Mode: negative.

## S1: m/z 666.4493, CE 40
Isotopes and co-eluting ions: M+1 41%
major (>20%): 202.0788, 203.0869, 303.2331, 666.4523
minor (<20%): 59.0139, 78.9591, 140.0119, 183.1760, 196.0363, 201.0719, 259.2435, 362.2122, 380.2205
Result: Ranked ion formulas (unconfirmed): C37H65NO7P- 0.82. Top candidate: [M-H]- of C37H66NO7P. Assuming C37H65NO7P-: peaks explained: 380.2205 C17H35NO6P-, 362.2122 C24H28NO2-, 303.2331 C20H31O2-, 259.2435 C19H31-, 140.0119 C2H7NO4P-, 78.9591 O3P-, 59.0139 C2H3O2-. Elutes at 24 s.

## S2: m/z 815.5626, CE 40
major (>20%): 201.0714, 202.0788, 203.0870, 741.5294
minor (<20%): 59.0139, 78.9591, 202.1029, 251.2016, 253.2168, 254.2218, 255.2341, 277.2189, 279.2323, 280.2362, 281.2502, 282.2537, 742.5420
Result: [M+CH3COO]- of PC 34:3, C42H78NO8P. The selected precursor is its M+1 isotope peak. (p = 0.90). Elutes at 25 s.

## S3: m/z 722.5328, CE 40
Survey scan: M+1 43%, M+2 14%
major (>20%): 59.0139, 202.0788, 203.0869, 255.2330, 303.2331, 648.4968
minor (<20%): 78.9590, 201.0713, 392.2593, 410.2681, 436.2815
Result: Fragments with one fitting formula: 59.0139 C2H3O2-. Ranked ion formulas (unconfirmed): C40H72N3O8- 0.21. Elutes at 25 s.

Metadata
Mass spectrometer: Thermo Orbitrap Exploris 120
Run type: pooled QC
Run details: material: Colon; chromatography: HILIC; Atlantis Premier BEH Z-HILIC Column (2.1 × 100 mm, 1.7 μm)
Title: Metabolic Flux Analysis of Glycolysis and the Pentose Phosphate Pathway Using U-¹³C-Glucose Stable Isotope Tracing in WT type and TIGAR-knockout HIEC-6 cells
